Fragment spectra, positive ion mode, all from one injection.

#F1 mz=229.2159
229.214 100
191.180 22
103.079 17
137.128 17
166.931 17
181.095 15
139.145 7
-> Likely formula C14H28O2 ([M+H]+, ion C14H29O2+). It comes off at 420 s.

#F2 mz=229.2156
229.217 100 C14H29O2+ precursor
149.134 31 C11H17+ (C3H12O2 lost)
89.058 29
117.085 25
101.059 20 C5H9O2+
163.146 12 C12H19+ (C2H10O2 lost)
-> Likely formula C14H28O2 ([M+H]+, ion C14H29O2+). (p = 0.80). It comes off at 421 s.
Chance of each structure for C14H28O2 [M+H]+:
- Decyl butyrate, CCCCCCCCCCOC(=O)CCC, p=30%
- 2-propylheptyl butanoate, CCCCCC(CCC)COC(=O)CCC, p=11%
- 2-propylheptyl 2-methylpropanoate, CCCCCC(CCC)COC(=O)C(C)C, p=4%
- not listed, p=55%

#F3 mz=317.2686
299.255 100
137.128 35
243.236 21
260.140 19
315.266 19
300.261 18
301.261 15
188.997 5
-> Probably MG 15:0, C18H36O4, as [M+H]+. Much of the strong signal is not assigned to this ion. It comes off at 402 s.

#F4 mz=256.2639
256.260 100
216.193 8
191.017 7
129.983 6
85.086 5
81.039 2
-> Best ion formula, uncertain: C16H34NO+. It comes off at 425 s.

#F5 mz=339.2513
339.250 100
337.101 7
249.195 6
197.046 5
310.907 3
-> Best ion formula, uncertain: C18H36NaO4+. Another ion of the same compound would help confirm this. It comes off at 408 s.

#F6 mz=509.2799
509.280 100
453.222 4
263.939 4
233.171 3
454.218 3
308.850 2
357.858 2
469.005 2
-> Best ion formula, uncertain: C29H43NaO4P+. Another ion of the same compound would help confirm this. It comes off at 415 s.

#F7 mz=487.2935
487.298 100 C29H44O4P+ precursor
375.173 98 C21H28O4P+
431.232 90 C25H36O4P+ (C4H8 lost)
263.044 49 C13H12O4P+
319.112 29 C17H20O4P+
376.173 15
432.241 12
433.237 5
393.180 5
416.216 5
360.292 5
320.114 5
424.245 4
264.030 4
321.673 4
265.047 3
337.119 3
297.138 3
-> [M+H]+ of C29H43O4P; best candidate, uncertain: CC(C)(C)c1cc2c(c(C(C)(C)C)c1)OP(=O)(O)Oc1c(cc(C(C)(C)C)cc1C(C)(C)C)C2. (p = 0.55). It comes off at 416 s.
Chance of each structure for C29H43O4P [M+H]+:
- CC(C)(C)c1cc2c(c(C(C)(C)C)c1)OP(=O)(O)Oc1c(cc(C(C)(C)C)cc1C(C)(C)C)C2, p=55%
- COP1(=O)Oc2c(cc(C(C)(C)C)cc2C(C)(C)C)-c2cc(C(C)(C)C)cc(C(C)(C)C)c2O1, p=3%
- CC(C)(C)c1cc(C(C)(C)C)c2cc1Cc1cc(c(C(C)(C)C)cc1C(C)(C)C)OP(=O)(O)O2, p=3%
- not listed, p=39%

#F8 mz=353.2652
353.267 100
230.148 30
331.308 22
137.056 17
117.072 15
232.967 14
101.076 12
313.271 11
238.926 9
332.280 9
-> Best ion formula, uncertain: C19H38NaO4+. Another ion of the same compound would help confirm this. It comes off at 435 s.

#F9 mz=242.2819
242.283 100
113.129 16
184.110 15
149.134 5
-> Best ion formula, uncertain: C16H36N+. It comes off at 374 s.

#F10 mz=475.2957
363.170 100 C20H28O4P+
419.234 76 C24H36O4P+ (C4H8 lost)
307.110 58 C16H20O4P+
251.046 58
475.293 51 C28H44O4P+ precursor
420.243 19
308.108 18
364.178 15
459.304 11
357.226 7
364.105 7
252.037 7
326.106 7
413.269 7
280.977 6
364.145 5
421.202 5
421.237 4
-> [M+H]+ of C28H43O4P; best candidate, uncertain: bis(2,4-ditert-butylphenyl) hydrogen phosphate, CC(C)(C)c1ccc(OP(=O)(O)Oc2ccc(C(C)(C)C)cc2C(C)(C)C)c(C(C)(C)C)c1. (p = 0.56). It comes off at 431 s.
Chance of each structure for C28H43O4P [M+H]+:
- bis(2,4-ditert-butylphenyl) hydrogen phosphate, CC(C)(C)c1ccc(OP(=O)(O)Oc2ccc(C(C)(C)C)cc2C(C)(C)C)c(C(C)(C)C)c1, p=56%
- not listed, p=44%

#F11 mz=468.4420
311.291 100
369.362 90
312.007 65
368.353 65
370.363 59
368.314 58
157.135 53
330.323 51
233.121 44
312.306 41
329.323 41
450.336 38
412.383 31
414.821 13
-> Composition C29H58NO3+; not identified further. This scan alone may not settle the call. It comes off at 442 s.

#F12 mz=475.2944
251.047 100
363.166 81
419.230 55 C24H36O4P+ (C4H8 lost)
307.106 50 C16H20O4P+
364.176 34
475.295 31 C28H44O4P+ precursor
198.876 11
348.774 11
308.120 10
358.932 8
363.077 8
419.181 8
433.081 8
473.253 8
420.235 7
437.226 7
254.985 7
207.059 6
-> [M+H]+ of C28H43O4P; best candidate, uncertain: bis(2,4-ditert-butylphenyl) hydrogen phosphate, CC(C)(C)c1ccc(OP(=O)(O)Oc2ccc(C(C)(C)C)cc2C(C)(C)C)c(C(C)(C)C)c1. This scan alone may not settle the call. (p = 0.53). It comes off at 429 s.
Chance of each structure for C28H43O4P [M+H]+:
- bis(2,4-ditert-butylphenyl) hydrogen phosphate, CC(C)(C)c1ccc(OP(=O)(O)Oc2ccc(C(C)(C)C)cc2C(C)(C)C)c(C(C)(C)C)c1, p=53%
- bis(3,5-ditert-butylphenyl) hydrogen phosphate, CC(C)(C)c1cc(OP(=O)(O)Oc2cc(C(C)(C)C)cc(C(C)(C)C)c2)cc(C(C)(C)C)c1, p=3%
- not listed, p=44%

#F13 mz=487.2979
263.044 100 C13H12O4P+
319.110 94 C17H20O4P+
487.299 93 C29H44O4P+ precursor
375.175 92
431.234 52 C25H36O4P+ (C4H8 lost)
264.055 25
432.244 24
320.105 13
367.126 13
431.192 10
485.349 10
376.183 7
321.032 4
-> [M+H]+ of C29H43O4P; best candidate, uncertain: CC(C)(C)c1cc2c(c(C(C)(C)C)c1)OP(=O)(O)Oc1c(cc(C(C)(C)C)cc1C(C)(C)C)C2. (p = 0.52). It comes off at 418 s.
Chance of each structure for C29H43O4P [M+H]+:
- CC(C)(C)c1cc2c(c(C(C)(C)C)c1)OP(=O)(O)Oc1c(cc(C(C)(C)C)cc1C(C)(C)C)C2, p=52%
- CC(C)(C)c1ccc2c(C(C)(C)C)c1Cc1c(C(C)(C)C)ccc(c1C(C)(C)C)OP(=O)(O)O2, p=4%
- COP1(=O)Oc2c(cc(C(C)(C)C)cc2C(C)(C)C)-c2cc(C(C)(C)C)cc(C(C)(C)C)c2O1, p=4%
- CC(C)(C)c1cc2c(c(C(C)(C)C)c1)Cc1c(cc(C(C)(C)C)cc1C(C)(C)C)OP(=O)(O)O2, p=4%
- not listed, p=36%

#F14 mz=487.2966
431.235 100 C25H36O4P+ (C4H8 lost)
375.172 93 C21H28O4P+
487.295 89 C29H44O4P+ precursor
319.111 69 C17H20O4P+
263.047 53
376.173 29
319.080 21
432.227 19
341.265 12
264.047 12
375.120 12
449.247 10
467.232 10
321.102 9
208.891 9
472.374 8
116.006 8
200.957 7
-> Best ion formula, uncertain: C29H44O4P+. This scan alone may not settle the call. (p = 0.77). It comes off at 418 s.
Chance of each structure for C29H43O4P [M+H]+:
- CC(C)(C)c1cc2c(c(C(C)(C)C)c1)OP(=O)(O)Oc1c(cc(C(C)(C)C)cc1C(C)(C)C)C2, p=31%
- not listed, p=69%

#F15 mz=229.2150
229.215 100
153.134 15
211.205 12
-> Best ion formula, uncertain: C14H29O2+. This scan alone may not settle the call. It comes off at 421 s.

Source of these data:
Sample origin: Staphylococcus aureus
Acquired on: maXis
Extract: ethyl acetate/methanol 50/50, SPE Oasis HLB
Clinical group: atopic dermatitis
Material: bacterial isolate extract
Study: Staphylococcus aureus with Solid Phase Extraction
